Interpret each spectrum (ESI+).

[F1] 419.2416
major [above 15% of base peak]: [197.0806 [C10H13O4+]]
minor [below 15%]: [151.1106 177.0534 181.0890 182.0591 189.0927 198.0837 199.0775 235.0937 237.1132 [C13H17O4+]]
Which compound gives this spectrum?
Best ion formula, uncertain: C24H35O6+. Observed at 6.8 min.

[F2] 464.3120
major [above 15% of base peak]: [292.3002 [C20H38N+] 293.3036 310.3085]
minor [below 15%]: [110.0951 155.0143 180.1761 355.2192 390.2734 462.3366 464.3187 [C23H47NO6P+ precursor]]
Identity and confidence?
Ion C23H47NO6P+, likely [M+H]+ of C23H46NO6P; structure open. This scan alone may not settle the call. Observed at 6.8 min.

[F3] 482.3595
major [above 15% of base peak]: [104.1079 [C5H14NO+] 125.0000 [C2H6O4P+] 184.0724 [C5H15NO4P+] 480.3432 482.3608 [C24H53NO6P+ precursor]]
minor [below 15%]: [86.0970 [C5H12N+] 181.0254 [C5H10O5P+] 185.0744 197.1184 240.1009]
Which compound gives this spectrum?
Probably LPC O-16:0, C24H52NO6P, as [M+H]+. Observed at 6.8 min.

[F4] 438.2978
major [above 15% of base peak]: [159.0762 266.2844 [C18H36N+] 284.2945 [C18H38NO+]]
minor [below 15%]: [168.0906 197.1189 265.0946 267.2830 285.3052 337.2009 348.9553]
What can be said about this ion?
A weak lead: LPE O-16:1, C21H44NO6P, [M+H]+. Observed at 6.7 min.

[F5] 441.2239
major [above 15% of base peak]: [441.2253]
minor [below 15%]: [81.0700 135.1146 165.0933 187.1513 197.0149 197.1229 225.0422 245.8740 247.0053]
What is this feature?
Best ion formula, uncertain: C24H34NaO6+. This ion alone may not settle the call. Observed at 6.8 min.

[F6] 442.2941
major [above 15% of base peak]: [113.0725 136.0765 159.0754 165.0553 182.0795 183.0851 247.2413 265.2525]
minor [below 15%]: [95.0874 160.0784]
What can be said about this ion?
Composition C27H40NO4+; not identified further. This scan alone may not settle the call. Much of the strong signal is not assigned to this ion. Observed at 6.9 min.

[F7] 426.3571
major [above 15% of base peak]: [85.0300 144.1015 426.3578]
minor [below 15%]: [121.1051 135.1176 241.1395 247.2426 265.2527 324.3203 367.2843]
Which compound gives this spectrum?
Composition C25H48NO4+; not identified further. Observed at 6.8 min.

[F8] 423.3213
major [above 15% of base peak]: [113.0721 182.0978 183.1042 [C13H13N+•] 196.1111 197.1171 [C11H17O3+]]
minor [below 15%]: [158.0153 334.8103 349.1629 377.3550 423.3224 [C24H43N2O4+ precursor]]
What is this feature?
Best ion formula, uncertain: C24H43N2O4+. This ion alone may not settle the call. Observed at 7.0 min.

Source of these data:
Organism or sample type: Mus musculus
Mass spectrometer: impact
Study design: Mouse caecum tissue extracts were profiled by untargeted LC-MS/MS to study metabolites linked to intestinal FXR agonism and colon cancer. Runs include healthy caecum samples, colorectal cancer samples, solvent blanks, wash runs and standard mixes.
Sample: material: caecum tissue; method: C18 RP-UHPLC, Bruker Maxis Impact, positive ESI; extract: methanol-water (1:1); health: healthy
Dataset: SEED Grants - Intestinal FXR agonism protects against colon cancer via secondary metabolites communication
